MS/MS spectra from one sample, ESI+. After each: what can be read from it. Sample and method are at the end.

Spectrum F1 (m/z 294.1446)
LOW (up to 8%): m/z 130.050 [C5H8NO3+ loss of C9H12N2O] 147.113 [C6H15N2O2+ loss of C8H5NO2] 270.192 175.119 102.055 [C4H8NO2+ loss of C10H12N2O2] 253.166 112.087 [C5H10N3+ loss of C9H10O4] 87.100 157.108 185.165 90.055 130.086 136.076 156.077 183.149 88.040
MID (8 to 33%): m/z 101.071 [C4H9N2O+ loss of C10H11NO3] 129.102 223.108 [C11H15N2O3+ loss of C3H5NO] 129.066 [C5H9N2O2+ loss of C9H11NO2] 177.102 [C10H13N2O+ loss of C4H7NO3] 84.045 [C4H6NO+] 116.071 [C5H10NO2+ loss of C9H10N2O2] 110.072 [C5H8N3+ loss of C9H12O4]
HIGH (over 33%): m/z 120.081 166.086 [C9H12NO2+ loss of C5H8N2O2] 86.097 [C5H12N+] 84.081 [C5H10N+]
Which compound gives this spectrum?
[M+H]+ of C14H19N3O4; probably Ala-Gly-Phe, CC(N)C(=O)NCC(=O)NC(Cc1ccccc1)C(=O)O or a near isomer. Likely class: Polypeptides. It comes off at 165 s.
Ranked candidates for C14H19N3O4 [M+H]+: Ala-Gly-Phe, CC(N)C(=O)NCC(=O)NC(Cc1ccccc1)C(=O)O 72% | not listed 28%

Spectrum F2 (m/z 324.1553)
LOW (up to 8%): m/z 177.087 [C6H13N2O4+ loss of C9H9NO] 84.045 [C4H6NO+] 96.045 [C5H6NO+] 235.107 [C12H15N2O3+ loss of C3H7NO2] 110.072 [C5H8N3+] 141.066 [C6H9N2O2+ loss of C9H13NO3] 162.091 [C10H12NO+ loss of C5H10N2O4] 116.071 130.050 192.102 102.055 156.077 104.053 115.087 267.134 136.076
MID (8 to 33%): m/z 159.076 [C6H11N2O3+ loss of C9H11NO2] 86.097 [C5H12N+] 113.071 [C5H9N2O+] 86.061 [C4H8NO+] 84.081 [C5H10N+] 129.102 207.113 [C11H15N2O2+ loss of C4H7NO3] 306.145 [C15H20N3O4+ loss of H2O]
HIGH (over 33%): m/z 120.081 166.086 [C9H12NO2+ loss of C6H10N2O3] 131.082 [C5H11N2O2+ loss of C10H11NO3]
Identity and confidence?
[M+H]+ of C15H21N3O5; probably Ala-Ser-Phe, CC(N)C(=O)NC(CO)C(=O)NC(Cc1ccccc1)C(=O)O or a near isomer. Likely class: Polypeptides. It comes off at 151 s.
Ranked candidates for C15H21N3O5 [M+H]+: Ala-Ser-Phe, CC(N)C(=O)NC(CO)C(=O)NC(Cc1ccccc1)C(=O)O 74% | not listed 26%

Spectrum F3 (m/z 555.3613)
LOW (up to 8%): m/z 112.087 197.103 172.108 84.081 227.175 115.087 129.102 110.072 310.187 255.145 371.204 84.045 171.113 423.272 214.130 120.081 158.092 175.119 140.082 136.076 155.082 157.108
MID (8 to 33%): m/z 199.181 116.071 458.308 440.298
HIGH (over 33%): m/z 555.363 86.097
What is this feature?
Low-mass fragments fit 172.108 C7H14N3O2+, 171.113 C8H15N2O2+, 158.092 C6H12N3O2+, 116.071 C5H10NO2+, 115.087 C5H11N2O+, 112.087 C5H10N3+, 110.072 C5H8N3+, 86.097 C5H12N+, 84.081 C5H10N+, 84.045 C4H6NO+. It comes off at 156 s.

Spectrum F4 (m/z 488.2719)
LOW (up to 8%): m/z 215.139 [C10H19N2O3+] 245.077 [C9H13N2O6+] 229.119 [C10H17N2O4+] 171.113 [C8H15N2O2+] 213.135 [C9H17N4O2+] 185.165 [C10H21N2O+] 102.055 [C4H8NO2+] 244.092 [C9H14N3O5+] 120.081 143.118 [C7H15N2O+] 228.050 [C9H10NO6+] 375.235 87.100 112.087 [C5H10N3+] 148.060 [C5H10NO4+] 197.165 [C11H21N2O+]
MID (8 to 33%): m/z 84.081 [C5H10N+] 199.180 [C11H23N2O+] 147.076 [C5H11N2O3+] 262.103 [C9H16N3O6+] 130.050 [C5H8NO3+] 243.133 201.123 [C9H17N2O3+] 84.045 [C4H6NO+] 246.145 [C10H20N3O4+] 227.175 [C12H23N2O2+]
HIGH (over 33%): m/z 86.097 [C5H12N+] 129.102
Best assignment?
C21H38N5O8+; most likely C21H37N5O8 as [M+H]+. No structure assigned. It comes off at 156 s.

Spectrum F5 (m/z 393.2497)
LOW (up to 8%): m/z 110.072 [C5H8N3+] 84.045 [C4H6NO+] 101.108 [C5H13N2+] 166.053 210.160 265.155 130.050 219.149 233.165 211.144 116.071 102.055 166.086 147.076 87.100
MID (8 to 33%): m/z 86.097 [C5H12N+] 393.252 [C20H33N4O4+ (precursor)] 120.081 183.149 [C10H19N2O+] 228.171 [C11H22N3O2+ loss of C9H11NO2]
HIGH (over 33%): m/z 129.102 84.081 [C5H10N+]
Best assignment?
Tentatively Lys-Val-Phe, CC(C)C(NC(=O)C(N)CCCCN)C(=O)NC(Cc1ccccc1)C(=O)O or a related isomer (C20H32N4O4, [M+H]+). It comes off at 153 s.
Ranked candidates for C20H32N4O4 [M+H]+: Lys-Val-Phe, CC(C)C(NC(=O)C(N)CCCCN)C(=O)NC(Cc1ccccc1)C(=O)O 65% | not listed 35%

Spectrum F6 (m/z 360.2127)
LOW (up to 8%): m/z 247.129 [C10H19N2O5+ loss of C6H11NO] 129.102 120.081 84.045 110.072
MID (8 to 33%): m/z 227.175 [C12H23N2O2+ loss of C4H7NO4] 84.081 [C5H10N+]
HIGH (over 33%): m/z 86.097 [C5H12N+] 199.181 [C11H23N2O+ loss of C5H7NO5]
Which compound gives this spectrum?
C16H30N3O6+; most likely C16H29N3O6 as [M+H]+. No structure assigned. It comes off at 156 s.
Ranked candidates for C16H29N3O6 [M+H]+: Ile-Ile-Asp, CCC(C)C(N)C(=O)NC(C(=O)NC(CC(=O)O)C(=O)O)C(C)CC 11% | Ile-Leu-Asp, CCC(C)C(N)C(=O)NC(CC(C)C)C(=O)NC(CC(=O)O)C(=O)O 9% | Leu-Ile-Asp, CCC(C)C(NC(=O)C(N)CC(C)C)C(=O)NC(CC(=O)O)C(=O)O 8% | Leu-Leu-Asp, CC(C)CC(N)C(=O)NC(CC(C)C)C(=O)NC(CC(=O)O)C(=O)O 6% | not listed 66%

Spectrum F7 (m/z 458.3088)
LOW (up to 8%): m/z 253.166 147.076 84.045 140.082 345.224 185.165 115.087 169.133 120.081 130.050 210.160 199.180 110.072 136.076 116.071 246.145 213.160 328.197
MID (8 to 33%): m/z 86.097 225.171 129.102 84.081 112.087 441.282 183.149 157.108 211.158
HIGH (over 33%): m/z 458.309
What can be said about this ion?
Low-mass fragments fit 169.133 C9H17N2O+, 157.108 C6H13N4O+, 147.076 C5H11N2O3+, 140.082 C6H10N3O+, 136.076 C8H10NO+, 130.050 C5H8NO3+, 116.071 C5H10NO2+, 115.087 C5H11N2O+, 112.087 C5H10N3+, 110.072 C5H8N3+, 86.097 C5H12N+, 84.081 C5H10N+, 84.045 C4H6NO+. It comes off at 166 s.

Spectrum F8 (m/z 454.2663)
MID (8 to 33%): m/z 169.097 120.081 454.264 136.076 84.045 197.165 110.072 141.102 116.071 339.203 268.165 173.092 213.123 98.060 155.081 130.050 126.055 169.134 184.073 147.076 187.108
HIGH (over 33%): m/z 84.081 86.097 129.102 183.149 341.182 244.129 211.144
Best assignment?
Low-mass fragments fit 173.092 C7H13N2O3+, 169.134 C9H17N2O+, 169.097 C8H13N2O2+, 155.081 C7H11N2O2+, 147.076 C5H11N2O3+, 141.102 C7H13N2O+, 136.076 C8H10NO+, 130.050 C5H8NO3+, 126.055 C6H8NO2+, 116.071 C5H10NO2+, 110.072 C5H8N3+, 98.060 C5H8NO+, 86.097 C5H12N+, 84.081 C5H10N+, 84.045 C4H6NO+. It comes off at 160 s.

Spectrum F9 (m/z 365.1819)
LOW (up to 8%): m/z 154.097 [C7H12N3O+] 276.134 [C14H18N3O3+ loss of C3H7NO2] 130.050 [C5H8NO3+] 143.118 [C7H15N2O+] 90.055 [C3H8NO2+] 116.071 [C5H10NO2+] 83.061 [C4H7N2+] 277.118 [C14H17N2O4+ loss of C3H8N2O] 102.055 [C4H8NO2+] 129.066 [C5H9N2O2+] 147.113 [C6H15N2O2+] 136.076 [C8H10NO+] 185.165 [C10H21N2O+ loss of C7H4N2O4] 231.110
MID (8 to 33%): m/z 166.050 [C8H8NO3+ loss of C9H17N3O2] 84.045 [C4H6NO+] 166.086 [C9H12NO2+ loss of C8H13N3O3] 110.072 [C5H8N3+] 155.082 [C7H11N2O2+] 237.123 [C12H17N2O3+ loss of C5H8N2O2] 101.071 [C4H9N2O+]
HIGH (over 33%): m/z 120.081 86.097 [C5H12N+] 89.071 [C3H9N2O+] 84.081 [C5H10N+] 200.103 [C8H14N3O3+ loss of C9H11NO2] 183.076 [C8H11N2O3+ loss of C9H14N2O2] 129.102
Which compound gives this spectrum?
C17H25N4O5+; most likely C17H24N4O5 as [M+H]+. No structure assigned. It comes off at 161 s.
Ranked candidates for C17H24N4O5 [M+H]+: Ala-Gln-Phe, CC(N)C(=O)NC(CCC(N)=O)C(=O)NC(Cc1ccccc1)C(=O)O 49% | not listed 51%

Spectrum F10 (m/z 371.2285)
LOW (up to 8%): m/z 98.061 [C5H8NO+] 102.055 [C4H8NO2+] 88.040 [C3H6NO2+] 136.076 [C8H10NO+] 217.082 [C8H13N2O5+ loss of C9H18N2] 256.165 [C12H22N3O3+ loss of C5H9NO2] 181.061 [C8H9N2O3+ loss of C9H22N2O2] 127.087 [C6H11N2O+] 156.076 [C6H10N3O2+]
MID (8 to 33%): m/z 129.102 116.071 [C5H10NO2+] 187.108 [C8H15N2O3+ loss of C9H16N2O2] 110.072 [C5H8N3+] 161.092 [C6H13N2O3+] 185.129 [C9H17N2O2+ loss of C8H14N2O3] 84.045 [C4H6NO+] 120.081 157.133 [C8H17N2O+] 282.181 [C14H24N3O3+ loss of C3H7NO2] 175.119 [C6H15N4O2+ loss of C11H16O3]
HIGH (over 33%): m/z 258.145 [C11H20N3O4+ loss of C6H11NO] 86.097 [C5H12N+] 169.097 [C8H13N2O2+] 371.230 [C17H31N4O5+ (precursor)] 141.102 [C7H13N2O+] 183.149 [C10H19N2O+ loss of C7H12N2O4] 211.144 [C11H19N2O2+ loss of C6H12N2O3] 84.081 [C5H10N+]
What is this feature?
C17H31N4O5+; most likely C17H30N4O5 as [M+H]+. No structure assigned. It comes off at 160 s.

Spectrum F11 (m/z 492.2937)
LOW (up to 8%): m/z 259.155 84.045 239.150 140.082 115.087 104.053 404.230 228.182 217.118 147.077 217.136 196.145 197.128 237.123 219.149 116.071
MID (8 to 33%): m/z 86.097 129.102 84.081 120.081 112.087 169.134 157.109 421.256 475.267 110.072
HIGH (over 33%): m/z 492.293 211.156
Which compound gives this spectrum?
Low-mass fragments fit 169.134 C9H17N2O+, 157.109 C6H13N4O+, 147.077 C5H11N2O3+, 140.082 C6H10N3O+, 116.071 C5H10NO2+, 115.087 C5H11N2O+, 112.087 C5H10N3+, 110.072 C5H8N3+, 86.097 C5H12N+. It comes off at 154 s.

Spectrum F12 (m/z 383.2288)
MID (8 to 33%): m/z 187.108 [C8H15N2O3+ loss of C10H16N2O2] 120.081 136.076 [C8H10NO+] 242.198 84.045 [C4H6NO+] 157.109 [C6H13N4O+] 270.192 225.171 [C11H21N4O+ loss of C7H10O4] 112.087 [C5H10N3+] 124.087 [C6H10N3+] 183.149 [C10H19N2O+] 173.129 [C8H17N2O2+] 98.061 [C5H8NO+] 156.077 [C6H10N3O2+] 102.055 [C4H8NO2+]
HIGH (over 33%): m/z 169.097 [C8H13N2O2+] 86.097 [C5H12N+] 116.071 [C5H10NO2+] 141.102 [C7H13N2O+] 84.081 [C5H10N+] 197.129 [C10H17N2O2+ loss of C8H14N2O3] 268.166 [C13H22N3O3+ loss of C5H9NO2] 355.282 129.102 383.228 [C18H31N4O5+ (precursor)] 169.134 [C9H17N2O+] 284.160 [C13H22N3O4+ loss of C5H9NO] 110.072 [C5H8N3+]
What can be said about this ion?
Ion formula probably C18H31N4O5+. Another ion of the same compound would help confirm this. It comes off at 154 s.

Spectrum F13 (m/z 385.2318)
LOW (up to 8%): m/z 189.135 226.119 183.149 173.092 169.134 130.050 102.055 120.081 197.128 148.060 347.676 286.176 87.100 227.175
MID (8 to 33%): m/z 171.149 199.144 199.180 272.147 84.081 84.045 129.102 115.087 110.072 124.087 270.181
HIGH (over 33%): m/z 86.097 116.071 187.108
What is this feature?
Low-mass fragments fit 173.092 C7H13N2O3+, 171.149 C9H19N2O+, 169.134 C9H17N2O+, 130.050 C5H8NO3+, 124.087 C6H10N3+, 116.071 C5H10NO2+, 115.087 C5H11N2O+, 110.072 C5H8N3+, 86.097 C5H12N+, 84.081 C5H10N+, 84.045 C4H6NO+. It comes off at 157 s.

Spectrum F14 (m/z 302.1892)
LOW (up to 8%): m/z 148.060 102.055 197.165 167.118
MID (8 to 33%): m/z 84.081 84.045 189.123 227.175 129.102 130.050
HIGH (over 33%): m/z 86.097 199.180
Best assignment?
Formula candidates: C14H28N3O2S+ (score 0.70, explains 77%). The first would be C14H27N3O2S as [M+H]+. Assuming C14H28N3O2S+: fragment formulas: 227.175 C12H23N2O2+, 199.180 C11H23N2O+, 197.165 C11H21N2O+, 102.055 C4H8NO2+, 86.097 C5H12N+, 84.081 C5H10N+, 84.045 C4H6NO+. It comes off at 154 s.

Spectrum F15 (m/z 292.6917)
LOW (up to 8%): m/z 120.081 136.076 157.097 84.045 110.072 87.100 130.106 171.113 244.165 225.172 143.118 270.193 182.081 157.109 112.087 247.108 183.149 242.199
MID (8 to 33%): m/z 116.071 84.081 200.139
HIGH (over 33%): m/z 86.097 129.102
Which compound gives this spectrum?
Low-mass fragments fit 86.097 C5H12N+, 84.081 C5H10N+. It comes off at 162 s.

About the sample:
Source given for the study: Lingulodinium
Mass spectrometer: Q Exactive
Study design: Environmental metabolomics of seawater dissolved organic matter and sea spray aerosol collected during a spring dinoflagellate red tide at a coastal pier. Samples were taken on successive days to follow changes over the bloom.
Sample: material: seawater dissolved organic matter (PPL extracted); setting: coastal pier, red tide bloom; method: positive mode
Project: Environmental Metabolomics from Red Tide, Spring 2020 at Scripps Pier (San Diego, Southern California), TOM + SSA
